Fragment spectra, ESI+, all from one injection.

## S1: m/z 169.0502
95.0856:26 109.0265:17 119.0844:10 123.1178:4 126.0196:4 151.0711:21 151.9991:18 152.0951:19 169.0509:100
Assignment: Best ion formula, uncertain: C8H9O4+. A better scan would help confirm this. Retention time: 84 s.

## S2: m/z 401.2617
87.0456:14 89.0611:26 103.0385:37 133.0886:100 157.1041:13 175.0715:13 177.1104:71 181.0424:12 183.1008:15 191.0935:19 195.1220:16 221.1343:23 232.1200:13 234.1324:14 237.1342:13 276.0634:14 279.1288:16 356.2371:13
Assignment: By mass alone: 103.0385 C4H7O3+, 89.0611 C4H9O2+, 87.0456 C4H7O2+. Possible markers: 89.0611 (polyethylene glycol unit). No formula scored well. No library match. Retention time: 193 s.

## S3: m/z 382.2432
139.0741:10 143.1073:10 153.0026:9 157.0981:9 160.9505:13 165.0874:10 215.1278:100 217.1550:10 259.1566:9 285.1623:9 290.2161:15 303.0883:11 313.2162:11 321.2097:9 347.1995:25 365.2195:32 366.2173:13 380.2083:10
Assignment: Mass differences fit NH3 to 365.2195. No formula scored well. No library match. Retention time: 215 s.

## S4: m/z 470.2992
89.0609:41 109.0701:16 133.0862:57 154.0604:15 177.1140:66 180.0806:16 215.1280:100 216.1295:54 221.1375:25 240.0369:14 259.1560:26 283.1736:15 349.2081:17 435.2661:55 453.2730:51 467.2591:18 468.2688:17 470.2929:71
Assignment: Mass differences fit NH3 to 453.2730, H2O + NH3 to 435.2661. By mass alone: 89.0609 C4H9O2+. Possible markers: 89.0609 (polyethylene glycol unit). No formula scored well. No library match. Retention time: 224 s.

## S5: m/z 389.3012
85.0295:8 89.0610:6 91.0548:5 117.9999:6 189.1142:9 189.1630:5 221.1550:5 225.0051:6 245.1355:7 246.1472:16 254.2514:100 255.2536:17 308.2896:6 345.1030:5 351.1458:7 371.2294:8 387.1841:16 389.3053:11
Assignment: By mass alone: 91.0548 C7H7+, 89.0610 C4H9O2+, 85.0295 C4H5O2+. No formula scored well. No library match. Retention time: 331 s.

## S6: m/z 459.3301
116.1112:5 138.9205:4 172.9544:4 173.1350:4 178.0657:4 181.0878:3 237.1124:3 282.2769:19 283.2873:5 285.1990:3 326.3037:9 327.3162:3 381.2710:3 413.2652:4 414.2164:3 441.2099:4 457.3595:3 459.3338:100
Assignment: Best ion formula, uncertain: C23H48NaO7+. This ion alone may not settle the call. Retention time: 345 s.

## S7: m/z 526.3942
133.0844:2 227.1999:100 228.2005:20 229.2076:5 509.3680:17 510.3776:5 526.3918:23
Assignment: [M+NH4]+ of C26H52O9; probably CCCCCCCCCCCC(=O)OCCOCCOCCOCCOCCOCCOCCO or a near isomer. Likely class: Fatty Acyls. (p = 0.71). Retention time: 383 s.
Ranked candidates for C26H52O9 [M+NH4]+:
- CCCCCCCCCCCC(=O)OCCOCCOCCOCCOCCOCCOCCO 0.71
- other 0.29
Peak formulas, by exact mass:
- 227.1999 C14H27O2+
- 509.3680 C26H53O9+ loss of NH3
- 526.3918 C26H56NO9+ (precursor)

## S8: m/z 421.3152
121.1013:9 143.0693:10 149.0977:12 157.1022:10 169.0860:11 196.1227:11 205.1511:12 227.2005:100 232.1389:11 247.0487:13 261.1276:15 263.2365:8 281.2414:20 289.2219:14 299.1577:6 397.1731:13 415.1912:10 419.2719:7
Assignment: By mass alone: 157.1022 C12H13+, 149.0977 C10H13O+, 121.1013 C9H13+. No formula scored well. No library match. Retention time: 385 s.

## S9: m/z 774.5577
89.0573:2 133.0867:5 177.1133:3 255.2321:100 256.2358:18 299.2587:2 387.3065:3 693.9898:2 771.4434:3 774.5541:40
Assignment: [M+NH4]+ of C38H76O14; probably CCCCCCCCCCCCCC(=O)OCCOCCOCCOCCOCCOCCOCCOCCOCCOCCOCCOCCO or a near isomer. (p = 0.70). Retention time: 416 s.
Ranked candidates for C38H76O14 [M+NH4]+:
- CCCCCCCCCCCCCC(=O)OCCOCCOCCOCCOCCOCCOCCOCCOCCOCCOCCOCCO 0.70
- other 0.30
Peak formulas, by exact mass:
- 133.0867 C6H13O3+
- 255.2321 C16H31O2+
- 774.5541 C38H80NO14+ (precursor)

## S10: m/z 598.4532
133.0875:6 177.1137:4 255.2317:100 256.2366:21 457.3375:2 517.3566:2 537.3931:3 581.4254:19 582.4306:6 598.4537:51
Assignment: [M+NH4]+ of C30H60O10; probably CCCCCCCCCCCCCC(=O)OCCOCCOCCOCCOCCOCCOCCOCCO or a near isomer. Likely class: Fatty Acyls. (p = 0.72). Retention time: 421 s.
Ranked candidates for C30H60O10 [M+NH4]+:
- CCCCCCCCCCCCCC(=O)OCCOCCOCCOCCOCCOCCOCCOCCO 0.72
- other 0.28
Peak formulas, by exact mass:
- 133.0875 C6H13O3+
- 255.2317 C16H31O2+
- 581.4254 C30H61O10+ loss of NH3
- 598.4537 C30H64NO10+ (precursor)

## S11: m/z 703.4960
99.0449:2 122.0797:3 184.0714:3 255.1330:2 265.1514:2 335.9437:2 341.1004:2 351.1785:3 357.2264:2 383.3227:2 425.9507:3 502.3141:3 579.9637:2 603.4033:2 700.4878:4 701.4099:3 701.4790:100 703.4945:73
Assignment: Best ion formula, uncertain: C36H72NaO11+. This ion alone may not settle the call. Retention time: 495 s.

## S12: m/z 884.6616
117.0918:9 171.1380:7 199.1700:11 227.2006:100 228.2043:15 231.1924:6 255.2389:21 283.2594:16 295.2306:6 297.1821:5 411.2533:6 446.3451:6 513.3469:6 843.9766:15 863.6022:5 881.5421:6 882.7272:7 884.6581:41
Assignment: Ion C46H94NO14+, likely [M+NH4]+ of C46H90O14; structure open. A better scan would help confirm this. (p = 0.87). Retention time: 538 s.
Ranked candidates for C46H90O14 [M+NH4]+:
- CCCCCCCCCCCC(=O)OCCOCCOCCOCCOCCOCCOCCOCCOCCOCCOCCOC(=O)CCCCCCCCCCC 0.30
- CCCCCCCCCCCCCC(=O)OCCOCCOCCOCCOCCOCCOCCOCCOCCOCCOCCOC(=O)CCCCCCCCC (in silico) 0.06
- other 0.64
Peak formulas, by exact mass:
- 117.0918 C6H13O2+
- 171.1380 C10H19O2+
- 199.1700 C12H23O2+
- 227.2006 C14H27O2+
- 411.2533 C26H35O4+
- 446.3451 C31H44NO+

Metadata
Species: Homo sapiens
Mass spectrometer: maXis
Preparation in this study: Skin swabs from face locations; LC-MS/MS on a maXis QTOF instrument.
Treatment: Colgate facial cleanser
Time: day 1, 8 hours after first use
Material: facial skin swab
Data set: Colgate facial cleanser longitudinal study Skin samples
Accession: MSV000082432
